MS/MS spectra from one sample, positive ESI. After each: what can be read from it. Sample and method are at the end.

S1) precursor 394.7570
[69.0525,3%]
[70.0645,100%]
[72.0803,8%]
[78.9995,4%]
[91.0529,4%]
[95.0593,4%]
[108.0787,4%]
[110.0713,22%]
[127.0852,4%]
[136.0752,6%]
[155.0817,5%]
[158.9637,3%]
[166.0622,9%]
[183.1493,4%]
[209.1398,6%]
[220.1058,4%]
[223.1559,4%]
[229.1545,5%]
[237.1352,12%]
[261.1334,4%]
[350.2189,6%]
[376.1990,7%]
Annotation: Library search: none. Formula: undetermined. Low-mass fragments fit 155.0817 C7H11N2O2+, 110.0713 C5H8N3+, 72.0803 C4H10N+, 70.0645 C4H8N+. Eluted at 9.7 min.

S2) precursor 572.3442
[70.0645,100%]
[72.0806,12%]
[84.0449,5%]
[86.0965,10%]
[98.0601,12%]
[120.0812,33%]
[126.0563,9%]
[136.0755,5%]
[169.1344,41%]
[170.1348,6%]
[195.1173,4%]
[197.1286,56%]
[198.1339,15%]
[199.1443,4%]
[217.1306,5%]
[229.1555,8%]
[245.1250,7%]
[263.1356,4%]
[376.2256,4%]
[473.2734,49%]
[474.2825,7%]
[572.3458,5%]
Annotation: Tentatively CC(C)CC(NC(=O)C(Cc1ccccc1)NC(=O)C1CCCN1C(=O)C1CCCN1C(=O)C(N)C(C)C)C(=O)O or a related isomer (C30H45N5O6, [M+H]+). Confidence 0.58. Eluted at 9.7 min.
Candidates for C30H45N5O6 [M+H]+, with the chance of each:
  CC(C)CC(NC(=O)C(Cc1ccccc1)NC(=O)C1CCCN1C(=O)C1CCCN1C(=O)C(N)C(C)C)C(=O)O (0.58)
  none of these (0.42)
Assigned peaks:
  70.0645 C4H8N+
  72.0806 C4H10N+
  84.0449 C4H6NO+
  86.0965 C5H12N+
  98.0601 C5H8NO+
  120.0812 C8H10N+
  136.0755 C8H10NO+
  169.1344 C9H17N2O+
  195.1173 C15H15+
  197.1286 C10H17N2O2+
  199.1443 C10H19N2O2+
  217.1306 C8H17N4O3+
  229.1555 C11H21N2O3+
  245.1250 C9H17N4O4+
  572.3458 C30H46N5O6+ precursor

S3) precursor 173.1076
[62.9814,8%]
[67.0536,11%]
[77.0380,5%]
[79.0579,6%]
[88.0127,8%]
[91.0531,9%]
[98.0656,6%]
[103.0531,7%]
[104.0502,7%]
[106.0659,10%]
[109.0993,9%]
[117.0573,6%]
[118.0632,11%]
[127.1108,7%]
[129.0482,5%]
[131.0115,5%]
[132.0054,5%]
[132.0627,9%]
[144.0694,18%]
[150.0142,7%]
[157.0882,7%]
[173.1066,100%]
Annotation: Best ion formula, uncertain: C11H13N2+. Eluted at 9.7 min.

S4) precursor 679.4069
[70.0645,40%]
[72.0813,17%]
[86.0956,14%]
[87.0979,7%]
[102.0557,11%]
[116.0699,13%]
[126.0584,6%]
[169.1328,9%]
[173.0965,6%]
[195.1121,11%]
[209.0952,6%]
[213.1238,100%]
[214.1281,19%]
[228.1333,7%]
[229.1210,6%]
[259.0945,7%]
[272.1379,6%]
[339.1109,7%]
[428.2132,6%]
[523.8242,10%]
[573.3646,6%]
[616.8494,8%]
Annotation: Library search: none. Formula: undetermined. Low-mass fragments fit 116.0699 C5H10NO2+, 102.0557 C4H8NO2+, 72.0813 C4H10N+, 70.0645 C4H8N+. Eluted at 9.7 min.

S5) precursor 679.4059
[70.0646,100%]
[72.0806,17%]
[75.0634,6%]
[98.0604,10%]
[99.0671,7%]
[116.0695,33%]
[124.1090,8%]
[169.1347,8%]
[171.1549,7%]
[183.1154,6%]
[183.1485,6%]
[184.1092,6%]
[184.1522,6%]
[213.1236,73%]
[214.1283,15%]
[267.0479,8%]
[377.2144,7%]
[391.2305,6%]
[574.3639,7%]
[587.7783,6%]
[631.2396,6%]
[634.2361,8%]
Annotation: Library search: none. Formula: undetermined. Low-mass fragments fit 98.0604 C5H8NO+, 72.0806 C4H10N+, 70.0646 C4H8N+. Eluted at 9.7 min.

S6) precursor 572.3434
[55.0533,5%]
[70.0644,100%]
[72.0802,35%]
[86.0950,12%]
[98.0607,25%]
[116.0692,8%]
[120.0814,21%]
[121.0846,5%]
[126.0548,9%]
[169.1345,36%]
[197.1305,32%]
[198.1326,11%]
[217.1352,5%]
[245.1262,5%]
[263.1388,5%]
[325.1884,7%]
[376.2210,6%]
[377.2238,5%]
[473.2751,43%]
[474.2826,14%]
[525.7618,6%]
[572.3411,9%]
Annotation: Tentatively CC(C)CC(NC(=O)C(Cc1ccccc1)NC(=O)C1CCCN1C(=O)C1CCCN1C(=O)C(N)C(C)C)C(=O)O or a related isomer (C30H45N5O6, [M+H]+). Confidence 0.57. Eluted at 9.7 min.
Candidates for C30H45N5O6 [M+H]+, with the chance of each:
  CC(C)CC(NC(=O)C(Cc1ccccc1)NC(=O)C1CCCN1C(=O)C1CCCN1C(=O)C(N)C(C)C)C(=O)O (0.57)
  none of these (0.43)
Assigned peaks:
  55.0533 C4H7+
  70.0644 C4H8N+
  72.0802 C4H10N+
  98.0607 C5H8NO+
  120.0814 C8H10N+
  126.0548 C6H8NO2+
  169.1345 C9H17N2O+
  263.1388 C14H19N2O3+
  376.2210 C15H30N5O6+
  377.2238 C24H29N2O2+
  473.2751 C25H37N4O5+ (loss of C5H9NO)
  474.2826 C25H38N4O5+•
  572.3411 C30H46N5O6+ precursor

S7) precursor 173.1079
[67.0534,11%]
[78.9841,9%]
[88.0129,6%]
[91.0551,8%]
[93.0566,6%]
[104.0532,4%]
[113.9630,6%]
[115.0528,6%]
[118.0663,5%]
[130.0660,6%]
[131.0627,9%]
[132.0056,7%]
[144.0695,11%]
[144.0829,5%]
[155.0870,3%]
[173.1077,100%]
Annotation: Best ion formula, uncertain: C11H13N2+. Eluted at 9.7 min.

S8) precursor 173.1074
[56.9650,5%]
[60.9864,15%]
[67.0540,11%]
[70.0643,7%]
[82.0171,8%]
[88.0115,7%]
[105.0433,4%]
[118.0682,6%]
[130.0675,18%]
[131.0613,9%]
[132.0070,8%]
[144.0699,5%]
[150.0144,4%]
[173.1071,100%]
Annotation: Best ion formula, uncertain: C11H13N2+. Eluted at 9.7 min.

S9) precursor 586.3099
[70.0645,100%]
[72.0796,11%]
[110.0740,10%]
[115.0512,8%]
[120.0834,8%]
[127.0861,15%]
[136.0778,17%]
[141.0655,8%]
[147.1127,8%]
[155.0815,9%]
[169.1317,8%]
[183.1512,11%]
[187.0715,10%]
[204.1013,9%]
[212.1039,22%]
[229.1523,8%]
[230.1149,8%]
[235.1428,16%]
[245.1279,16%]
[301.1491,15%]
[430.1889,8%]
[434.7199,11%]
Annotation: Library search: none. Formula: undetermined. Low-mass fragments fit 147.1127 C6H15N2O2+, 141.0655 C6H9N2O2+, 70.0645 C4H8N+. Eluted at 9.7 min.

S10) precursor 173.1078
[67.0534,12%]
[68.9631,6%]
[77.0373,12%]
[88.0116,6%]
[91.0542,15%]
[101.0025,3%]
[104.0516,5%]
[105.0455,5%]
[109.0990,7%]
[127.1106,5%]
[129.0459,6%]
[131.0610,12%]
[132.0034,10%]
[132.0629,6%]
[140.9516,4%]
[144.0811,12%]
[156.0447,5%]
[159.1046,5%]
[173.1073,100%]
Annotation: Best ion formula, uncertain: C11H13N2+. Eluted at 9.7 min.

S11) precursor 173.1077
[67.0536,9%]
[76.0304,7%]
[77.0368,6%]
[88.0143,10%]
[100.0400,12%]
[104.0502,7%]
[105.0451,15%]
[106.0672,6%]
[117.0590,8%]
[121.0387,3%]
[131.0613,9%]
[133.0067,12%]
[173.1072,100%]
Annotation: Best ion formula, uncertain: C11H13N2+. Eluted at 9.7 min.

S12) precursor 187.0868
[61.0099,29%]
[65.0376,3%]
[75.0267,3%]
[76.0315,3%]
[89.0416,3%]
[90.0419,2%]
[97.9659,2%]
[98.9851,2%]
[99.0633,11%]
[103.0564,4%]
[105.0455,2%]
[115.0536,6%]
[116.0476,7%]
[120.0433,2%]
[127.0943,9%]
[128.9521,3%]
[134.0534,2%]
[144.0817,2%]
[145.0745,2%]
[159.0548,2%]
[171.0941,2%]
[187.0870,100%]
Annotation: Best ion formula, uncertain: C11H11N2O+. A better scan would help confirm this. Eluted at 9.7 min.

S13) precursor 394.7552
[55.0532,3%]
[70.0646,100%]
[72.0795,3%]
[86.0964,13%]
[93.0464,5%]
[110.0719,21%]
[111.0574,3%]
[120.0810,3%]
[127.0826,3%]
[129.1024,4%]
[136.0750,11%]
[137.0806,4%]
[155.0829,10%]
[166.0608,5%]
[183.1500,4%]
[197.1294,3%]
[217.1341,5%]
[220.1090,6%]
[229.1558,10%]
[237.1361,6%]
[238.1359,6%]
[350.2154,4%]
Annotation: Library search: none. Formula: undetermined. Low-mass fragments fit 86.0964 C5H12N+, 70.0646 C4H8N+. Eluted at 9.7 min.

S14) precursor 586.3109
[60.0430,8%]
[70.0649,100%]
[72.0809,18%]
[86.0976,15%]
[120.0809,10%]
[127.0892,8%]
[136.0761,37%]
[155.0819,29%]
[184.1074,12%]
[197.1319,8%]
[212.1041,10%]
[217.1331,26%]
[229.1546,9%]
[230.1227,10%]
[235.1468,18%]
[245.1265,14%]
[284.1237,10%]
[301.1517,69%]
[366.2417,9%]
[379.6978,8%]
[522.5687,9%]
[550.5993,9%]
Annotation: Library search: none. Formula: undetermined. Low-mass fragments fit 155.0819 C7H11N2O2+, 136.0761 C8H10NO+, 120.0809 C8H10N+, 72.0809 C4H10N+, 70.0649 C4H8N+. Eluted at 9.7 min.

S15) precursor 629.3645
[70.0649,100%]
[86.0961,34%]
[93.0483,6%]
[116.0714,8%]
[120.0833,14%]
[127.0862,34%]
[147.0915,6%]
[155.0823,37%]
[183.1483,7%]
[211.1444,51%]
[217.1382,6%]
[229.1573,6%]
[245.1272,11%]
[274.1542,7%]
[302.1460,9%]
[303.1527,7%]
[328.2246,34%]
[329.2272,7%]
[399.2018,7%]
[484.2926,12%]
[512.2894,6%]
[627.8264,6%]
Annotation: Likely formula C32H48N6O7 ([M+H]+, ion C32H49N6O7+). Confidence 0.83. Eluted at 9.7 min.
Candidates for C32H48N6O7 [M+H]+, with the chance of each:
  CCC(C)C(NC(=O)C1CCCN1C(=O)C(Cc1ccccc1)NC(=O)C1CCCN1C(=O)CN)C(=O)NC(C(=O)O)C(C)C (0.29)
  none of these (0.71)
Assigned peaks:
  70.0649 C4H8N+
  86.0961 C5H12N+
  116.0714 C5H10NO2+
  127.0862 C6H11N2O+
  147.0915 C9H11N2+
  155.0823 C7H11N2O2+
  211.1444 C11H19N2O2+
  302.1460 C11H20N5O5+
  399.2018 C21H27N4O4+
  484.2926 C26H38N5O4+

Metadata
Organism: Pseudomonas aeruginosa
Acquired on: timsTOF Pro
Method: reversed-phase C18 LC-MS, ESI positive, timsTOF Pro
Material: bacterial cell pellet
Medium: LB medium
Time: grown to OD600 about 2
Strain: isolate F1959
Extract: methanol
Project: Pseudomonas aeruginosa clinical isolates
Keywords: Pseudomonas aeruginosa
Repository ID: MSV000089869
